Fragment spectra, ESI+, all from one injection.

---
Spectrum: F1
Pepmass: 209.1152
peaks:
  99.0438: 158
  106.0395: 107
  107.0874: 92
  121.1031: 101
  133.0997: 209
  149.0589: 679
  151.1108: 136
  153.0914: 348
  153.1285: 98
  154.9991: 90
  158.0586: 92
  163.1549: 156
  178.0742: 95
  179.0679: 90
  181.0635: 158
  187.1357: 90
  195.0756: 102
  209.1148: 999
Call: Small ions: 153.1285 C10H17O+. Observed at 3.6 min.

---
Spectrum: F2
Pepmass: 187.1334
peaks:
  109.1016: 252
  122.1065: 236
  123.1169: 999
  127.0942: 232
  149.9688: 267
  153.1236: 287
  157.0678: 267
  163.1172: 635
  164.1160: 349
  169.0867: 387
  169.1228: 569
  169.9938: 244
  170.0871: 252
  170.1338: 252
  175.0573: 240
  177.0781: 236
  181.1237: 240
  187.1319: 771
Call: Ion formula C10H19O3+; adduct and structure open. Much of the strong signal is not assigned to this ion. Observed at 3.6 min.

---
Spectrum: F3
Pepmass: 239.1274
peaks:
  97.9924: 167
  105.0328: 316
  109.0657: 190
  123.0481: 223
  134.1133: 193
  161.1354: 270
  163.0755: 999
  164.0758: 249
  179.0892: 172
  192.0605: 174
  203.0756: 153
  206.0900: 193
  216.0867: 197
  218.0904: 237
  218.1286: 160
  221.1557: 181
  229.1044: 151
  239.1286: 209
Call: Best ion formula, uncertain: C13H19O4+. A better scan would help confirm this. Much of the strong signal is not assigned to this ion. Observed at 3.6 min.

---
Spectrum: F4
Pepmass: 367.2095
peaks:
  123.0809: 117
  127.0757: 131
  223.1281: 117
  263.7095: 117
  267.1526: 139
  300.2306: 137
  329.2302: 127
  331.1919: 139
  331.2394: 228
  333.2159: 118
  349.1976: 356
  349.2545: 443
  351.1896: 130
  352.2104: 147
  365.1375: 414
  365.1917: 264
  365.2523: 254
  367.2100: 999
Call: Best ion formula, uncertain: C18H32NaO6+. Another ion of the same compound would help confirm this. Observed at 3.7 min.

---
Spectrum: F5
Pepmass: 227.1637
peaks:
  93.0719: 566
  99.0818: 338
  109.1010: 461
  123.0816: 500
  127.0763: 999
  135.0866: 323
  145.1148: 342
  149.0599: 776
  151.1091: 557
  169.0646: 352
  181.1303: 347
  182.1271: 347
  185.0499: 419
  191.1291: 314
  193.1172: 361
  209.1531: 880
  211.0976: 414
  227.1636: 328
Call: Best ion formula, uncertain: C13H23O3+. Much of the strong signal is not assigned to this ion. Observed at 3.7 min.

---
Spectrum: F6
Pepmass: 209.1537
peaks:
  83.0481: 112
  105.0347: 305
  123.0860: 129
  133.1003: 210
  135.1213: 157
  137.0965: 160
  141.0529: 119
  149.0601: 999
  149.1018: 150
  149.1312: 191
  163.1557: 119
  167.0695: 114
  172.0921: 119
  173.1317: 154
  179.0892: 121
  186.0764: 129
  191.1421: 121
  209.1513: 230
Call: Best ion formula, uncertain: C13H21O2+. Much of the strong signal is not assigned to this ion. Observed at 3.7 min.

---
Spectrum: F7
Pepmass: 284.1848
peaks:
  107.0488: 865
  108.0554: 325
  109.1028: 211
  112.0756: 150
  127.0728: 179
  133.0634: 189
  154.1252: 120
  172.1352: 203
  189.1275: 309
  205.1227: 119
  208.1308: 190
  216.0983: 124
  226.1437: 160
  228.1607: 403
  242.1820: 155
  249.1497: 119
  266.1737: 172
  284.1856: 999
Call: Best ion formula, uncertain: C15H26NO4+. Observed at 3.7 min.

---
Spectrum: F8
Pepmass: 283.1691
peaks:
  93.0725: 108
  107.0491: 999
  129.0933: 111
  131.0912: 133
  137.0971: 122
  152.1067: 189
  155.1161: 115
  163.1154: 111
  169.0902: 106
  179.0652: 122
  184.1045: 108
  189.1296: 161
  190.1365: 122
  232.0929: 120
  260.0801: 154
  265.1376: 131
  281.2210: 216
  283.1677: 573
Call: Best ion formula, uncertain: C19H23O2+. A better scan would help confirm this. Much of the strong signal is not assigned to this ion. Observed at 3.7 min.

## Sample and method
Organism or sample type: Homo sapiens
Instrument: maXis (Bruker Daltonics maXis series)
Preparation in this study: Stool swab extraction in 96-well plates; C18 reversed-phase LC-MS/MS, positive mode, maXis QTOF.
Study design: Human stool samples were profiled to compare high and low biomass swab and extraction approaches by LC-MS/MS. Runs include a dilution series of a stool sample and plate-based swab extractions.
Material: human stool
Study: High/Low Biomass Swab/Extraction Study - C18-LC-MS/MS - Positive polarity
Keywords: HighBiomass, LowBiomass
Repository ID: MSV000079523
